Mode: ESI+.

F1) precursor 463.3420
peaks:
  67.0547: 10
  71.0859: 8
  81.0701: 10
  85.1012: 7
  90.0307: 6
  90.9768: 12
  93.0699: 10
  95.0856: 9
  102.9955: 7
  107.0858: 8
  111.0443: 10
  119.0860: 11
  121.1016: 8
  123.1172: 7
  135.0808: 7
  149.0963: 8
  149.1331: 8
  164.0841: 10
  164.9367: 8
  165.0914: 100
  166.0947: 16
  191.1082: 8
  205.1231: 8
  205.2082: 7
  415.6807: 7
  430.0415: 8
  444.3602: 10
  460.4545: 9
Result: Ion formula probably C28H47O5+. Estimated probability 0.59. Retention time: 6.0 min.
Annotated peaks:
- 67.0547 = C5H7+
- 71.0859 = C5H11+
- 81.0701 = C6H9+
- 85.1012 = C6H13+
- 93.0699 = C7H9+
- 95.0856 = C7H11+
- 107.0858 = C8H11+
- 111.0443 = C6H7O2+
- 119.0860 = C9H11+
- 121.1016 = C9H13+
- 123.1172 = C9H15+
- 135.0808 = C9H11O+
- 149.0963 = C10H13O+
- 149.1331 = C11H17+
- 165.0914 = C10H13O2+
- 205.1231 = C13H17O2+

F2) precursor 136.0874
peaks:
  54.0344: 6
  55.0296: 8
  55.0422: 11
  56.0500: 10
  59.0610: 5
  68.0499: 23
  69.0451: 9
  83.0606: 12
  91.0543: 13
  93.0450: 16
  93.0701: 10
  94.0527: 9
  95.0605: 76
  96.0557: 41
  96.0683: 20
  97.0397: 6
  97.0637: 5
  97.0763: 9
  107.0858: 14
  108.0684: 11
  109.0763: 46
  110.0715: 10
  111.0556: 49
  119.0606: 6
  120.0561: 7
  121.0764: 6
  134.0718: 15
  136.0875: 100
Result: Ion formula probably C7H10N3+. Estimated probability 0.82. Retention time: 6.9 min.
Annotated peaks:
- 54.0344 = C3H4N+ (C4H6N2 lost)
- 55.0296 = C2H3N2+ (C5H7N lost)
- 56.0500 = C3H6N+ (C4H4N2 lost)
- 59.0610 = C2H7N2+ (C5H3N lost)
- 68.0499 = C4H6N+ (C3H4N2 lost)
- 69.0451 = C3H5N2+ (C4H5N lost)
- 83.0606 = C4H7N2+ (C3H3N lost)
- 93.0450 = C5H5N2+ (C2H5N lost)
- 94.0527 = C5H6N2+•
- 95.0605 = C5H7N2+ (C2H3N lost)
- 96.0557 = C4H6N3+ (C3H4 lost)
- 97.0763 = C5H9N2+ (C2HN lost)
- 108.0684 = C6H8N2+•
- 109.0763 = C6H9N2+ (HCN lost)
- 110.0715 = C5H8N3+ (C2H2 lost)
- 119.0606 = C7H7N2+ (NH3 lost)
- 120.0561 = C6H6N3+ (CH4 lost)
- 136.0875 = precursor

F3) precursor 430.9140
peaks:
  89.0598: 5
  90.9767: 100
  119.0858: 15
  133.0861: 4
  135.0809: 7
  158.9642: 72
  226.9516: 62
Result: Probably not a sample metabolite as such: salt cluster ion, C6H6O12Na7+. Estimated probability 0.84. Retention time: 7.3 min.

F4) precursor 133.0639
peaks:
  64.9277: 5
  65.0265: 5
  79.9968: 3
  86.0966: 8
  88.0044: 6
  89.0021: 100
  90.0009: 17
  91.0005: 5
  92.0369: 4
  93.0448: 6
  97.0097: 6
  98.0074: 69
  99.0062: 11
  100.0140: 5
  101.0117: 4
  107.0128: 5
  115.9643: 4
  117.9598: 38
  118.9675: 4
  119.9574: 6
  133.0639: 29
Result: Low-mass fragments fit 93.0448 C5H5N2+, 86.0966 C5H12N+. Formula: undetermined. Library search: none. Retention time: 8.3 min.

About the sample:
Source: Homo sapiens
MS platform: Q Exactive
Preparation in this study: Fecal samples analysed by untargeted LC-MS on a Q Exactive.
Clinical group: inflammatory bowel disease
Material: feces
Data set: IBD Stool Samples Metabolomics
Tags: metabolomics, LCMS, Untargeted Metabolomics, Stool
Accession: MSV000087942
